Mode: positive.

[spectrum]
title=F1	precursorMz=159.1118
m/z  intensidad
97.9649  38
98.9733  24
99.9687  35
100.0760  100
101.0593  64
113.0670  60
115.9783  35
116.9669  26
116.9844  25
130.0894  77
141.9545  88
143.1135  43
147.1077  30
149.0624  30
Ion formula probably C7H15N2O2+. A better scan would help confirm this. Some main peaks are unassigned, so the spectrum may be mixed. Observed at 0.6 min.

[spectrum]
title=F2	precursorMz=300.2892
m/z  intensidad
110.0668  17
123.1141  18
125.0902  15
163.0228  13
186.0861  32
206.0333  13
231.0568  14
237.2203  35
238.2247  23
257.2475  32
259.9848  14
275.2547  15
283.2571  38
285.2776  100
Composition C18H38NO2+; not identified further. Some main peaks are unassigned, so the spectrum may be mixed. Observed at 0.8 min.

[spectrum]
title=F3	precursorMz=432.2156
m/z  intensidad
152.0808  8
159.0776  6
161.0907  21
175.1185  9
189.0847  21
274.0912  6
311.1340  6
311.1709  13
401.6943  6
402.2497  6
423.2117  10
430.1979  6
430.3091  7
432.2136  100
Small ions: 161.0907 C6H13N2O3+. No confident formula. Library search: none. Observed at 1.8 min.

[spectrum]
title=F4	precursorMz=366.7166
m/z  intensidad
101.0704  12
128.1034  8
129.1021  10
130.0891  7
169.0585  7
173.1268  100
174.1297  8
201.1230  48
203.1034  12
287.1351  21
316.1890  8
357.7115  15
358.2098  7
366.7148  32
Small ions: 129.1021 C6H13N2O+, 101.0704 C4H9N2O+. No confident formula. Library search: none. Observed at 1.8 min.

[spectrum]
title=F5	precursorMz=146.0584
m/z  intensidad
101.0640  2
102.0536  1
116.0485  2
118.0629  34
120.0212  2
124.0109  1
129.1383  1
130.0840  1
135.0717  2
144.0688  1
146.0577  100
Losses from the precursor: CO to 118.0629. Small ions: 116.0485 C8H6N+. No confident formula. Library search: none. Observed at 1.9 min.

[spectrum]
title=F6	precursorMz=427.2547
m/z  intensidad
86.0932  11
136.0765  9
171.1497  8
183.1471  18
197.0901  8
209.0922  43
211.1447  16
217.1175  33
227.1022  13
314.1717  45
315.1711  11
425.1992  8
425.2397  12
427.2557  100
C20H35N4O6+; most likely C20H34N4O6 as [M+H]+. No structure assigned. Estimated probability 0.70. Observed at 2.1 min.
Ranked candidates for C20H34N4O6 [M+H]+: CCC(C)C(N)C(=O)N1CCCC1C(=O)N1CCCC1C(=O)NC(C(=O)O)C(C)O (in silico) 0.06; CC(C)CC(N)C(=O)N1CCCC1C(=O)N1CCCC1C(=O)NC(C(=O)O)C(C)O (in silico) 0.05; none of these 0.89
Peak formulas, by exact mass: m/z 427.2557 precursor; m/z 227.1022 C10H15N2O4+; m/z 217.1175 C9H17N2O4+; m/z 209.0922 C10H13N2O3+; m/z 197.0901 C9H13N2O3+; m/z 183.1471 C10H19N2O+

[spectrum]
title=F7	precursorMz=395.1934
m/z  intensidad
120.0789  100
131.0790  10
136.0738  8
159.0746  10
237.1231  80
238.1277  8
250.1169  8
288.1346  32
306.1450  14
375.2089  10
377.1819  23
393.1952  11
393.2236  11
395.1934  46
Ion formula probably C18H27N4O6+. Estimated probability 0.59. Observed at 2.1 min.
Peak formulas, by exact mass: m/z 395.1934 precursor; m/z 377.1819 C18H25N4O5+ loss of H2O; m/z 250.1169 C12H16N3O3+; m/z 237.1231 C12H17N2O3+; m/z 159.0746 C6H11N2O3+; m/z 120.0789 C8H10N+

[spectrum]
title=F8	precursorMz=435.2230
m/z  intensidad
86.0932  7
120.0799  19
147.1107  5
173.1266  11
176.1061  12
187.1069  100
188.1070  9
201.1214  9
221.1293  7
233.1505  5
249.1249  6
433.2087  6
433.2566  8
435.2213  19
Ion formula probably C21H31N4O6+. Estimated probability 0.57. Observed at 2.1 min.
Peak formulas, by exact mass: m/z 435.2213 precursor; m/z 249.1249 C18H17O+; m/z 201.1214 C9H17N2O3+; m/z 188.1070 C12H14NO+; m/z 187.1069 C8H15N2O3+; m/z 176.1061 C11H14NO+; m/z 173.1266 C8H17N2O2+; m/z 147.1107 C6H15N2O2+; m/z 120.0799 C8H10N+

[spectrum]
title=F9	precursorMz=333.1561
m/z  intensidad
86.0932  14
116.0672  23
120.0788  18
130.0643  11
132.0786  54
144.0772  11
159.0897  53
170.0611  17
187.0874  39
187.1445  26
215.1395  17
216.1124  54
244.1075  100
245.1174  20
Ion formula probably C16H21N4O4+. Estimated probability 0.58. Observed at 2.2 min.
Ranked candidates for C16H20N4O4 [M+H]+: CC(NC(=O)C(Cc1c[nH]c2ccccc12)NC(=O)CN)C(=O)O 0.15; NC(=O)C(Cc1c[nH]c2ccccc12)NC(=O)CCC(N)C(=O)O 0.08; CC(NC(=O)CNC(=O)C(N)Cc1c[nH]c2ccccc12)C(=O)O 0.05; tryptophylglutamine, NC(=O)CCC(NC(=O)C(N)Cc1c[nH]c2ccccc12)C(=O)O 0.05; none of these 0.67
Peak formulas, by exact mass: m/z 244.1075 C13H14N3O2+ loss of C3H7NO2; m/z 216.1124 C12H14N3O+; m/z 215.1395 C13H17N3+•; m/z 159.0897 C10H11N2+; m/z 130.0643 C9H8N+; m/z 120.0788 C8H10N+

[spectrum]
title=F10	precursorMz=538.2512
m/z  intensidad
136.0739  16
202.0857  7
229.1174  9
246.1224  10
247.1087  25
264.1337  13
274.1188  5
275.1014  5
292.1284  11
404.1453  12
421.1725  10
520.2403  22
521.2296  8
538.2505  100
Ion formula probably C24H36N5O9+. A better scan would help confirm this. Estimated probability 0.70. Observed at 2.2 min.
Peak formulas, by exact mass: m/z 538.2505 precursor; m/z 520.2403 C24H34N5O8+ loss of H2O; m/z 292.1284 C14H18N3O4+; m/z 275.1014 C14H15N2O4+; m/z 264.1337 C13H18N3O3+; m/z 246.1224 C13H16N3O2+; m/z 229.1174 C10H17N2O4+; m/z 202.0857 C12H12NO2+; m/z 136.0739 C8H10NO+

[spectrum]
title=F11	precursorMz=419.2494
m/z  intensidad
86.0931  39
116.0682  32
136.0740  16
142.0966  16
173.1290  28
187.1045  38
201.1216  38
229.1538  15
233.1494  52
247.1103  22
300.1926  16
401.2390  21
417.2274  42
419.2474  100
Ion formula probably C18H35N4O7+. Estimated probability 0.59. Observed at 2.3 min.
Peak formulas, by exact mass: m/z 419.2474 precursor; m/z 401.2390 C18H33N4O6+ loss of H2O; m/z 233.1494 C10H21N2O4+; m/z 229.1538 C11H21N2O3+; m/z 201.1216 C9H17N2O3+; m/z 142.0966 C6H12N3O+; m/z 136.0740 C8H10NO+

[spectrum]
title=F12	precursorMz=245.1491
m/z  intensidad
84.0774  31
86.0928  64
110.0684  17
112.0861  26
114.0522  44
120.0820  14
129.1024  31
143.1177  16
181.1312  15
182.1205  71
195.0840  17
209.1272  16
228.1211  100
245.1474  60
C11H21N2O4+; most likely C11H20N2O4 as [M+H]+. No structure assigned. Observed at 2.5 min.

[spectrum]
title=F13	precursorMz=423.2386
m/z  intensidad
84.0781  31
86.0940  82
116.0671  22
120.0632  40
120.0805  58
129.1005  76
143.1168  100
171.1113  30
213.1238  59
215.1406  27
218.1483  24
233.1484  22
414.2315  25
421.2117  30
Small ions: 120.0805 C8H10N+. Commonly read as 120.0805 (phenylalanine immonium), though other structures fit. No confident formula. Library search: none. Observed at 2.8 min.

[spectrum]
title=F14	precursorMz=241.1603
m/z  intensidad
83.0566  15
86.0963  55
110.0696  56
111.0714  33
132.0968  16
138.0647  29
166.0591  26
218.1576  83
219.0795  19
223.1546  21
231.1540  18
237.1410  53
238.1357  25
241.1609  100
No confident formula. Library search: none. Observed at 2.8 min.

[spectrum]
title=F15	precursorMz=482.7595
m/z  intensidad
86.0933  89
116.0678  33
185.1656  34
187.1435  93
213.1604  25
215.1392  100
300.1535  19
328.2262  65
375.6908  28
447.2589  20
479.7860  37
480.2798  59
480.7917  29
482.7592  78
No confident formula. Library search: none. Observed at 2.8 min.

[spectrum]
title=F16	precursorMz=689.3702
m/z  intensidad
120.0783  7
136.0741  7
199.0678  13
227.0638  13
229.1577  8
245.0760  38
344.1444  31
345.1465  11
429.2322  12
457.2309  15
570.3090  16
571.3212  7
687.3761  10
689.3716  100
Ion formula probably C30H53N6O12+. Estimated probability 0.59. Observed at 2.9 min.
Peak formulas, by exact mass: m/z 689.3716 precursor; m/z 570.3090 C26H44N5O9+; m/z 457.2309 C22H35NO9+•; m/z 229.1577 C16H21O+; m/z 227.0638 C9H11N2O5+; m/z 136.0741 C8H10NO+

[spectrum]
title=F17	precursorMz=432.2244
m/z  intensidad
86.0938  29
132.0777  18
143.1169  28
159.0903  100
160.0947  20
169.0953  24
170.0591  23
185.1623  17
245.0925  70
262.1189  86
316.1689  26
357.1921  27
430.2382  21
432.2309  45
C21H30N5O5+; most likely C21H29N5O5 as [M+H]+. No structure assigned. Estimated probability 0.90. Observed at 3.0 min.
Peak formulas, by exact mass: m/z 357.1921 C19H25N4O3+ loss of C2H5NO2; m/z 170.0591 C11H8NO+; m/z 169.0953 C8H13N2O2+; m/z 159.0903 C10H11N2+; m/z 143.1169 C7H15N2O+

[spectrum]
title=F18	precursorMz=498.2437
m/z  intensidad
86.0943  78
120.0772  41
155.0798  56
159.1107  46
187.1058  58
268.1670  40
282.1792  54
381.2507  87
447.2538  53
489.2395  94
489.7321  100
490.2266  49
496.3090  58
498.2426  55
No confident formula. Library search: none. Observed at 3.0 min.

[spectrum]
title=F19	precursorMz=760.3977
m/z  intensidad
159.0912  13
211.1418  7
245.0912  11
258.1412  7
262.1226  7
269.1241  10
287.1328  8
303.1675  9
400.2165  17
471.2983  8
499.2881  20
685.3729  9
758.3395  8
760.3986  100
No confident formula. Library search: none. Observed at 3.3 min.

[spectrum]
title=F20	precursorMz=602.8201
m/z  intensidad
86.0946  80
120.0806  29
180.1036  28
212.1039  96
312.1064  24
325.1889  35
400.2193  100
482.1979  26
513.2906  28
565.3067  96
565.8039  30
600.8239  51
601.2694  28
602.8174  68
Small ions: 120.0806 C8H10N+. Commonly read as 120.0806 (phenylalanine immonium), though other structures fit. No confident formula. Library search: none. Observed at 3.3 min.

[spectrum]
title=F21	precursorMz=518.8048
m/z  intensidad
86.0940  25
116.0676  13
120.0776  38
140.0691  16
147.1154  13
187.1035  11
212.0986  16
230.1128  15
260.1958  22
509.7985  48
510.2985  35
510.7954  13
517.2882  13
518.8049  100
Small ions: 147.1154 C11H15+. No confident formula. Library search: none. Observed at 3.4 min.

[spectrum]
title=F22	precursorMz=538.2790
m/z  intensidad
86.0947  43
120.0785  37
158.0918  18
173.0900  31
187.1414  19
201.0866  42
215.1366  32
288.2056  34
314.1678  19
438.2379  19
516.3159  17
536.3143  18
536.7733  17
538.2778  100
Ion formula probably C26H45NNaO7S+. Another ion of the same compound would help confirm this. Estimated probability 0.57. Observed at 3.5 min.
Peak formulas, by exact mass: m/z 538.2778 precursor; m/z 201.0866 C11H14NaO2+; m/z 158.0918 C9H13NNa+; m/z 120.0785 C6H11NNa+; m/z 86.0947 C5H12N+

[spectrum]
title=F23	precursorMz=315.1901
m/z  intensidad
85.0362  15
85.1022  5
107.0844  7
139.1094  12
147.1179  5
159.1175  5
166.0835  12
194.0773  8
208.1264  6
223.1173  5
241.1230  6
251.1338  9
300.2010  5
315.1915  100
Small ions: 107.0844 C8H11+. No confident formula. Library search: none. Observed at 3.8 min.

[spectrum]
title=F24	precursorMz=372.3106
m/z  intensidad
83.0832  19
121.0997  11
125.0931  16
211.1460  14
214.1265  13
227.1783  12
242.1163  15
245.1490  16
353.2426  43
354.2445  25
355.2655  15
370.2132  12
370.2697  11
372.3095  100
No confident formula. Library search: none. Observed at 4.3 min.

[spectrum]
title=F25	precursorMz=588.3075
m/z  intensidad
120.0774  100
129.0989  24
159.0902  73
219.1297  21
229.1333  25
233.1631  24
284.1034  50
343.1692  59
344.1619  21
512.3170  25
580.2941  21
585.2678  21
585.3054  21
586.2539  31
Small ions: 159.0902 C10H11N2+. Commonly read as 159.0902 (tryptophan immonium), though other structures fit. No confident formula. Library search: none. Observed at 4.3 min.

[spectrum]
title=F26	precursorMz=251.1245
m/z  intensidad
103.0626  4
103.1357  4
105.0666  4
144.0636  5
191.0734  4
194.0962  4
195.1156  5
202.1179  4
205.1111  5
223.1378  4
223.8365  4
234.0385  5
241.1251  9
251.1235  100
Ion formula probably C12H20NaO4+. Observed at 4.3 min.

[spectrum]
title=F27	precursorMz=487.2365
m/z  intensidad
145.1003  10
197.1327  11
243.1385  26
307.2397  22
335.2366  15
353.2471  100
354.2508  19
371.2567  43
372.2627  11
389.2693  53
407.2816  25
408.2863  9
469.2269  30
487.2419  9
C24H39O8S+; most likely C24H38O8S as [M+H]+. No structure assigned. Estimated probability 0.79. Observed at 4.5 min.
Peak formulas, by exact mass: m/z 371.2567 C21H39O3S+; m/z 353.2471 C21H37O2S+; m/z 335.2366 C21H35OS+; m/z 307.2397 C23H31+; m/z 243.1385 C13H23O2S+; m/z 197.1327 C15H17+; m/z 145.1003 C11H13+

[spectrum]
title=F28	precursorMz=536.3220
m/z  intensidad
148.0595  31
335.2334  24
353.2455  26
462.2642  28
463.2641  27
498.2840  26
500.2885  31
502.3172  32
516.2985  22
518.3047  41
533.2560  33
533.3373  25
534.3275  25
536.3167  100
Ion formula probably C29H46NO8+. Observed at 4.6 min.

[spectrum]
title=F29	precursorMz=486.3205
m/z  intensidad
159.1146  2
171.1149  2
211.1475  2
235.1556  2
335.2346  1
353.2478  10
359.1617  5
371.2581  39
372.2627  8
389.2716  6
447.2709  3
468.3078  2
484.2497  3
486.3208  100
Ion formula probably C29H44NO5+. A better scan would help confirm this. Estimated probability 0.88. Observed at 4.6 min.
Peak formulas, by exact mass: m/z 468.3078 C29H42NO4+ loss of H2O; m/z 389.2716 C27H35NO+•; m/z 353.2478 C24H33O2+; m/z 211.1475 C16H19+; m/z 171.1149 C13H15+

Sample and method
Sample origin: Mus musculus
Mass spectrometer: maXis
Preparation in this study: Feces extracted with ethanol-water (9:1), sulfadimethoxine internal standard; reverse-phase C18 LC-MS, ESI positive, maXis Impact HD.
Sample metadata: extract: ethanol-water (9:1); antibiotics: none; treatment: high-fat diet; strain: C57Bl/6; material: feces; time: 11 months; health: NASH, HCC, no IgA; genotype: Iga knockout; method: reverse phase C18, ESI positive, maXis Impact HD
Dataset: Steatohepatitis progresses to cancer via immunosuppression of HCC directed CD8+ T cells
